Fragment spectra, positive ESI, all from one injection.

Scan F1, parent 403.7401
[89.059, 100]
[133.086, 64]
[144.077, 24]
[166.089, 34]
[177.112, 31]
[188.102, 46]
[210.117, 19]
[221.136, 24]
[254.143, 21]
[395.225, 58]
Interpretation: Small ions: 133.086 C6H13O3+, 89.059 C4H9O2+. Retention 3.2 min.

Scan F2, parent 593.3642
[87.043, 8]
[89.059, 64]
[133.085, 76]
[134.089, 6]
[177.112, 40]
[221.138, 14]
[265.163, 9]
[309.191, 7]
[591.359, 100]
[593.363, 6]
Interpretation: Small ions: 133.085 C6H13O3+, 89.059 C4H9O2+, 87.043 C4H7O2+. Retention 2.9 min.

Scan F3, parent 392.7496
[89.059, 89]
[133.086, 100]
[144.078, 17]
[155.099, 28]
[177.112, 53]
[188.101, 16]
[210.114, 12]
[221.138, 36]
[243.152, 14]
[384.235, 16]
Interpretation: Small ions: 133.086 C6H13O3+, 89.059 C4H9O2+. Retention 3.2 min.

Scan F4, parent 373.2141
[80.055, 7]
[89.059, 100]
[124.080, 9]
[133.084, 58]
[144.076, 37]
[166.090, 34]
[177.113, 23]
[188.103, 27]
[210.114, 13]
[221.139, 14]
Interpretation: Reads as magnesium adduct ion (MgC11H33N4O8+). Estimated probability 0.58. Retention 3.1 min.

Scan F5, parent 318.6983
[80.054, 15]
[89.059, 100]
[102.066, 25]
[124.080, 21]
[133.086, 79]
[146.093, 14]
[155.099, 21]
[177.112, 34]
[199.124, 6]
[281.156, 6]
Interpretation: Small ions: 89.059 C4H9O2+. Retention 3.0 min.

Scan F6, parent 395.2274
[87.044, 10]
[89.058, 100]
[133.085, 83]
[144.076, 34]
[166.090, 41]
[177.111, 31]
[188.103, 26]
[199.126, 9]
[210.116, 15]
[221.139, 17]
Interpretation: Ion formula probably C18H35O9+. This ion alone may not settle the call. Estimated probability 0.81. Retention 3.2 min.
Annotated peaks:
  m/z 87.044 C4H7O2+
  m/z 89.058 C4H9O2+
  m/z 133.085 C6H13O3+
  m/z 177.111 C8H17O4+

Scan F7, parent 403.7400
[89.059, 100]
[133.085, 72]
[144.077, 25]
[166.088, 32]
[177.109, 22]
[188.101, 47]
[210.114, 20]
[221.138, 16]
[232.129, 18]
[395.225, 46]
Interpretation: Small ions: 89.059 C4H9O2+. Retention 3.2 min.

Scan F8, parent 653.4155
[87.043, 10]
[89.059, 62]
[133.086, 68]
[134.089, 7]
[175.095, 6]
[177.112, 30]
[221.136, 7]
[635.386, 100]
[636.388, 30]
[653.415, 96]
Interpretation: Small ions: 133.086 C6H13O3+, 89.059 C4H9O2+. Retention 3.0 min.

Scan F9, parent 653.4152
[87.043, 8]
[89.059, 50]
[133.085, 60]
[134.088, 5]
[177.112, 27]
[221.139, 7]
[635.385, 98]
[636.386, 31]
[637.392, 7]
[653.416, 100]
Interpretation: Small ions: 133.085 C6H13O3+, 89.059 C4H9O2+, 87.043 C4H7O2+. Retention 3.0 min.

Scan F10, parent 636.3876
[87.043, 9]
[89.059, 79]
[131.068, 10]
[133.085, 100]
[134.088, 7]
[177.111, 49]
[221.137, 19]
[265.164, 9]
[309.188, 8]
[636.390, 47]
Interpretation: Small ions: 89.059 C4H9O2+, 87.043 C4H7O2+. Retention 3.0 min.

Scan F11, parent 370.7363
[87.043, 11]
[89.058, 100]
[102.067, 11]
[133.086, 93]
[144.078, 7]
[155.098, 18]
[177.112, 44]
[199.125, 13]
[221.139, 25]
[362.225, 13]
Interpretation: Small ions: 133.086 C6H13O3+, 89.058 C4H9O2+, 87.043 C4H7O2+. Retention 3.1 min.

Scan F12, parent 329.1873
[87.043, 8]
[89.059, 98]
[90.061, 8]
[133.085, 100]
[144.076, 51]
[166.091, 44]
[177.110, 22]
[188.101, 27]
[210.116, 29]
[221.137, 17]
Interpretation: Ion formula probably C19H25N2O3+. A better scan would help confirm this. Estimated probability 0.75. Retention 3.0 min.
Annotated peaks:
  m/z 87.043 C4H7O2+

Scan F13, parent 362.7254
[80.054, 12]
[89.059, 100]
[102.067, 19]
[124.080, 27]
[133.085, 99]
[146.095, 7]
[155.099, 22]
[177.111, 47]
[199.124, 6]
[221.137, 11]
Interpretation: Small ions: 146.095 C10H12N+, 89.059 C4H9O2+. Retention 3.1 min.

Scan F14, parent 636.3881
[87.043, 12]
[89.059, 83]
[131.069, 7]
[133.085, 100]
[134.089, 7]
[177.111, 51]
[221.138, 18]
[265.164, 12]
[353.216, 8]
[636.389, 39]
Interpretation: Small ions: 133.085 C6H13O3+, 89.059 C4H9O2+, 87.043 C4H7O2+. Retention 3.0 min.

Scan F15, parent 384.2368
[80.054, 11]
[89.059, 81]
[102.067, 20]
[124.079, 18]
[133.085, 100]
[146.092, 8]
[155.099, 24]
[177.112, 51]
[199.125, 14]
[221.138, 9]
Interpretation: Ion formula probably C20H34NO6+. A better scan would help confirm this. Estimated probability 0.85. Retention 3.2 min.
Annotated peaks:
  m/z 89.059 C4H9O2+
  m/z 133.085 C6H13O3+
  m/z 177.112 C8H17O4+

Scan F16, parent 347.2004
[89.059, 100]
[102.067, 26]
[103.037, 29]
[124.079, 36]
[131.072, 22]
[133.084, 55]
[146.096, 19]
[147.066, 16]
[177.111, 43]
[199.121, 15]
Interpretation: Small ions: 146.096 C10H12N+, 89.059 C4H9O2+. Retention 3.1 min.

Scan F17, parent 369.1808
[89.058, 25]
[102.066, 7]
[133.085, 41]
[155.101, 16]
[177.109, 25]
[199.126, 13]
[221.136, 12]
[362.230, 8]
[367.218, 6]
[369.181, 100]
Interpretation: Small ions: 133.085 C6H13O3+. Retention 3.1 min.

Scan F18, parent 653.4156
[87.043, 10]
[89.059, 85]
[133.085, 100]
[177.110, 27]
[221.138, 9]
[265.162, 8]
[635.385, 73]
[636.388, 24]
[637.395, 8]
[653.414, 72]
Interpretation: Small ions: 133.085 C6H13O3+, 89.059 C4H9O2+, 87.043 C4H7O2+. Retention 3.0 min.

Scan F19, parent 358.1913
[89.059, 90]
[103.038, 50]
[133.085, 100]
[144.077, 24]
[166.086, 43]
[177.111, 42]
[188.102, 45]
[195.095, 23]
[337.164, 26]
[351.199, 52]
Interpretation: Small ions: 103.038 C4H7O3+, 89.059 C4H9O2+. Retention 3.1 min.

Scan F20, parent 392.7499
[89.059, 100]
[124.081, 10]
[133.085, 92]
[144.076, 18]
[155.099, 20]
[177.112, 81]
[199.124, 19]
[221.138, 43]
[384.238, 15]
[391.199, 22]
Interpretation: Small ions: 144.076 C5H10N3O2+, 133.085 C6H13O3+, 89.059 C4H9O2+. Retention 3.2 min.

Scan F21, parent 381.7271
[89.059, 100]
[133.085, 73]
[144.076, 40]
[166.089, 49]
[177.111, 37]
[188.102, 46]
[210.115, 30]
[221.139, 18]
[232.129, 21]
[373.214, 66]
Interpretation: Small ions: 89.059 C4H9O2+. Retention 3.1 min.

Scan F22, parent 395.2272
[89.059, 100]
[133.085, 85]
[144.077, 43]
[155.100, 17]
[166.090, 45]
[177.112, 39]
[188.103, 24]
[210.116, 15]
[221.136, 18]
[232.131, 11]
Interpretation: Ion formula probably C18H35O9+. This ion alone may not settle the call. Estimated probability 0.90. Retention 3.2 min.
Annotated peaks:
  m/z 89.059 C4H9O2+
  m/z 133.085 C6H13O3+
  m/z 177.112 C8H17O4+
  m/z 221.136 C10H21O5+

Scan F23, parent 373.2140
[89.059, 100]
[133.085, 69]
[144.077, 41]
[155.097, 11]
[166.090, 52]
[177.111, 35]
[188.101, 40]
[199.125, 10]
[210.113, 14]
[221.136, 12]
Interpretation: Reads as magnesium adduct ion (MgC11H33N4O8+). Estimated probability 0.58. Retention 3.1 min.

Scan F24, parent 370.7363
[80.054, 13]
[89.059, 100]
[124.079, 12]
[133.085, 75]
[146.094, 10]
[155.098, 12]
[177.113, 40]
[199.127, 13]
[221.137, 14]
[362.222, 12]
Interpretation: Small ions: 133.085 C6H13O3+, 89.059 C4H9O2+. Retention 3.1 min.

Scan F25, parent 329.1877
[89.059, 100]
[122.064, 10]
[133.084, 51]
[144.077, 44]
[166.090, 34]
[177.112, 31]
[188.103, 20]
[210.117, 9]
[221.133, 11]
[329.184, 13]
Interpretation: Ion formula probably C19H25N2O3+. A better scan would help confirm this. Estimated probability 0.61. Retention 3.0 min.

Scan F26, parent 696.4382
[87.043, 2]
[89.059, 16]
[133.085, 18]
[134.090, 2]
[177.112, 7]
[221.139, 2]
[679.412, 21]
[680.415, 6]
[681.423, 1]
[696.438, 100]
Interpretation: [M+NH4]+ of C30H62O16, probably HO-PEG15-OH, OCCOCCOCCOCCOCCOCCOCCOCCOCCOCCOCCOCCOCCOCCOCCO. Class: Organooxygen compounds. Estimated probability 0.76. Retention 3.1 min.
Ranked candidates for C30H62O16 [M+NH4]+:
  HO-PEG15-OH, OCCOCCOCCOCCOCCOCCOCCOCCOCCOCCOCCOCCOCCOCCOCCO, p=0.76
  none of these, p=0.24
Annotated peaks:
  m/z 87.043 C4H7O2+
  m/z 89.059 C4H9O2+
  m/z 133.085 C6H13O3+
  m/z 177.112 C8H17O4+
  m/z 696.438 C30H66NO16+ (precursor)

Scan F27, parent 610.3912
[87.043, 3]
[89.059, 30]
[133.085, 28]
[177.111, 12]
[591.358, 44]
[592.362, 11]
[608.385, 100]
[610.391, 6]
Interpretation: Small ions: 133.085 C6H13O3+, 89.059 C4H9O2+. Retention 2.9 min.

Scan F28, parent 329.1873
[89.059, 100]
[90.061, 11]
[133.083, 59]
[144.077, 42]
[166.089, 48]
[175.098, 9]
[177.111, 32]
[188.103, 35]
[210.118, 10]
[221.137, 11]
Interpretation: Ion formula probably C19H25N2O3+. A better scan would help confirm this. Much of the strong signal is not assigned to this ion. Retention 3.0 min.

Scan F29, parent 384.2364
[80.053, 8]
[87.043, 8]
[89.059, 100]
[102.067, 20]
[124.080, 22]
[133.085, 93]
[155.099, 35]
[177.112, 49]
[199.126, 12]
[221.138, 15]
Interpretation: Ion formula probably C20H34NO6+. A better scan would help confirm this. Estimated probability 0.73. Retention 3.2 min.
Annotated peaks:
  m/z 87.043 C4H7O2+
  m/z 89.059 C4H9O2+
  m/z 133.085 C6H13O3+
  m/z 177.112 C8H17O4+
  m/z 221.138 C10H21O5+

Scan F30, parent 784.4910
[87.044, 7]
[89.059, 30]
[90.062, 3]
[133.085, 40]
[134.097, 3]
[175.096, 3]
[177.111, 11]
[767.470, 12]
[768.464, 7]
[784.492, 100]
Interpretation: Small ions: 133.085 C6H13O3+, 89.059 C4H9O2+, 87.044 C4H7O2+. Retention 3.2 min.

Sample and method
Organism: Homo sapiens
Instrument: maXis
Study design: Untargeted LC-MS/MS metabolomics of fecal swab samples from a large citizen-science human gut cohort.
Clinical group: unhealthy (not otherwise specified)
Material: feces
Extract: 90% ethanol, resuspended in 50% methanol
Dataset: AmericanGut3K dataset
